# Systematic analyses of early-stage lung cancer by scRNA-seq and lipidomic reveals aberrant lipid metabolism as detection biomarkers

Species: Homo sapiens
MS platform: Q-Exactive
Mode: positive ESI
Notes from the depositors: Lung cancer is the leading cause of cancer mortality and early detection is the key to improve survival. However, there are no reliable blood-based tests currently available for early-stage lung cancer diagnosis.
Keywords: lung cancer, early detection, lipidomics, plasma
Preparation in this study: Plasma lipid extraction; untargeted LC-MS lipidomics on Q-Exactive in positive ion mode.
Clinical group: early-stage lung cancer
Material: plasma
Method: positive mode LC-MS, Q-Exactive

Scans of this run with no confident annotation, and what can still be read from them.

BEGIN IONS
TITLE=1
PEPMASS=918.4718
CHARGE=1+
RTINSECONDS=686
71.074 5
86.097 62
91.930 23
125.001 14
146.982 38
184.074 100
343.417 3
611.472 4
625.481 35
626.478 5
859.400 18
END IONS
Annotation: Precursor loses C3H9N to 859.400. By mass alone: 86.097 C5H12N+.

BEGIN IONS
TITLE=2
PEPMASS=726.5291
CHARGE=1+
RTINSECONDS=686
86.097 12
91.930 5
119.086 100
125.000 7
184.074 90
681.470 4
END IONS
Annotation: By mass alone: 119.086 C9H11+, 86.097 C5H12N+.

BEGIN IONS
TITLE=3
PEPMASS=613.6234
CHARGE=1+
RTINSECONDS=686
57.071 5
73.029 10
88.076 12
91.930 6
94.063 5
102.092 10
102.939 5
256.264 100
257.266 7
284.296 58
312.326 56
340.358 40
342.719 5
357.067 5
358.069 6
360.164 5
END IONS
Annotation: Ranked ion formulas (unconfirmed): C38H81N2O3+, score 0.77. Top candidate: [M+H]+ of C38H80N2O3. If C38H81N2O3+: fragment formulas: 340.358 C22H46NO+, 312.326 C20H42NO+, 284.296 C18H38NO+, 256.264 C16H34NO+, 102.092 C5H12NO+, 88.076 C4H10NO+.

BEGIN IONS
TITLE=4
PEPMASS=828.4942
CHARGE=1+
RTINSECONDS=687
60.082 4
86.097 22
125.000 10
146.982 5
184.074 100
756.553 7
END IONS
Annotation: Ion formula probably C45H76KNO8P+.

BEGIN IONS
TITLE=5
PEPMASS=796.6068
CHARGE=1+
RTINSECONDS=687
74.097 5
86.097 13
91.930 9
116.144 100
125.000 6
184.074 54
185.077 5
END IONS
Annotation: By mass alone: 116.144 C7H18N+, 86.097 C5H12N+, 74.097 C4H12N+.

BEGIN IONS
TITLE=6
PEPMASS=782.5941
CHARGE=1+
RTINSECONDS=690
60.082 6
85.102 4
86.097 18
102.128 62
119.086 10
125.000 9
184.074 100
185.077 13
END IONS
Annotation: By mass alone: 119.086 C9H11+, 102.128 C6H16N+, 86.097 C5H12N+.

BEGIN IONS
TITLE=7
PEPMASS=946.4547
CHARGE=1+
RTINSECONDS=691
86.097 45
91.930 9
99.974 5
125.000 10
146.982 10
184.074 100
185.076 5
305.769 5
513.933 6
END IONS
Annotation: Peaks explained: 184.074 C5H15NO4P+, 125.000 C2H6O4P+, 86.097 C5H12N+. [M+H]+ of C44H86Br2NO8P; a weak lead is CCCCCCCCCCCCCCCCCC(=O)OCC(COP(=O)([O-])OCC[N+](C)(C)C)OC(=O)CCCCCCCC(Br)C(Br)CCCCCCCC or something close to it.
Possible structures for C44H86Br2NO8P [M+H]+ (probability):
  68% CCCCCCCCCCCCCCCCCC(=O)OCC(COP(=O)([O-])OCC[N+](C)(C)C)OC(=O)CCCCCCCC(Br)C(Br)CCCCCCCC
  32% something else

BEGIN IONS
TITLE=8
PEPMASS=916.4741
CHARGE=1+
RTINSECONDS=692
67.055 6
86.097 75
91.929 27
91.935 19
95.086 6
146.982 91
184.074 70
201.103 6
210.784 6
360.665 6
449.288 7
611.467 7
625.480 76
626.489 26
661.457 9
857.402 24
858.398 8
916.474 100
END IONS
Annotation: Precursor loses C3H9N to 857.402. By mass alone: 95.086 C7H11+, 86.097 C5H12N+, 67.055 C5H7+.

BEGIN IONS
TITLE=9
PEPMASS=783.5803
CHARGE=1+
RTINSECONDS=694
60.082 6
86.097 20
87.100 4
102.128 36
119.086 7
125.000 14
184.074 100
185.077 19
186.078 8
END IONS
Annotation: By mass alone: 119.086 C9H11+, 102.128 C6H16N+, 86.097 C5H12N+.

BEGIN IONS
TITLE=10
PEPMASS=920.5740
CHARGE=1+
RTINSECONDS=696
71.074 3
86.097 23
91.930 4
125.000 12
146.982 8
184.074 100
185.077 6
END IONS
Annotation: Assigned ions: 184.074 C5H15NO4P+, 125.000 C2H6O4P+, 86.097 C5H12N+. Ion formula probably C50H83NO12P+. Likely class: Glycerophospholipids.
Possible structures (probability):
  5% CCC=CCC=CCC=CCC=CCC=CCC=CCCC(=O)OCC(COP(=O)(O)OCC[N+](C)(C)C)OC(=O)CCCC=CCC1C(O)CC(O)OC1C=CC(O)CCCCC as [M+H]+
  4% CCC=CCC=CCC=CCC=CCC=CCC=CCCC(=O)OCC(COP(=O)(O)OCC[N+](C)(C)C)OC(=O)CCCCC(=O)CC1C(O)CC(O)C1C=CC(O)CCCCC as [M+H]+
  3% CCC=CCC=CCC=CCC=CCC=CCC=CCCC(=O)OC(COC(=O)CCCC=CCC1C(O)CC(O)OC1C=CC(O)CCCCC)COP(=O)([O-])OCC[N+](C)(C)C as [M+H]+
  88% something else

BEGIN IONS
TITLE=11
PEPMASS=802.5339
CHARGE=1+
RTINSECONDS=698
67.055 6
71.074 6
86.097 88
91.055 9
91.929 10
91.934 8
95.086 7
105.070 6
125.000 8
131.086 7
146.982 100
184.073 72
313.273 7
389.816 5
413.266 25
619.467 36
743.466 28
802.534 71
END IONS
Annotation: Precursor loses C3H9N to 743.466. Fragment formulas: 743.466 C41H69NaO8P+, 146.982 C2H5NaO4P+, 86.097 C5H12N+. C44H78NNaO8P+; most likely C44H78NO8P as [M+Na]+. No structure assigned.

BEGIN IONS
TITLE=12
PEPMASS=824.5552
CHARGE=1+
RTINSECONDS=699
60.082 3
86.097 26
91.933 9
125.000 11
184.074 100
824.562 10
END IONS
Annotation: Likely the lipid PC 36:2 (C44H84NO8P, [M+K]+). This ion alone may not settle the call.

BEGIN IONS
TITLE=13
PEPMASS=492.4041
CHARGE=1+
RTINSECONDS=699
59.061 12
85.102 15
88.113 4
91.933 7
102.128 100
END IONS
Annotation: The ion is C30H54NO4+. This scan alone may not settle the call.

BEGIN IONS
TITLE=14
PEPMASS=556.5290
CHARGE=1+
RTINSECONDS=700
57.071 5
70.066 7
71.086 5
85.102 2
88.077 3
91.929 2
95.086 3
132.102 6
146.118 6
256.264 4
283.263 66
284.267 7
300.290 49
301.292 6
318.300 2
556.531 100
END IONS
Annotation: Assigned ions: 300.290 C18H38NO2+, 283.263 C18H35O2+, 146.118 C7H16NO2+, 132.102 C6H14NO2+, 70.066 C4H8N+, 57.071 C4H9+. Ion formula probably C34H70NO4+.

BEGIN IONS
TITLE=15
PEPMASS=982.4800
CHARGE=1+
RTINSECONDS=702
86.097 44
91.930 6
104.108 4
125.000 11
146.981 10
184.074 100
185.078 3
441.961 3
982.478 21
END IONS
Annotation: Ion formula probably C49H79KNNaO13P+. This ion alone may not settle the call.
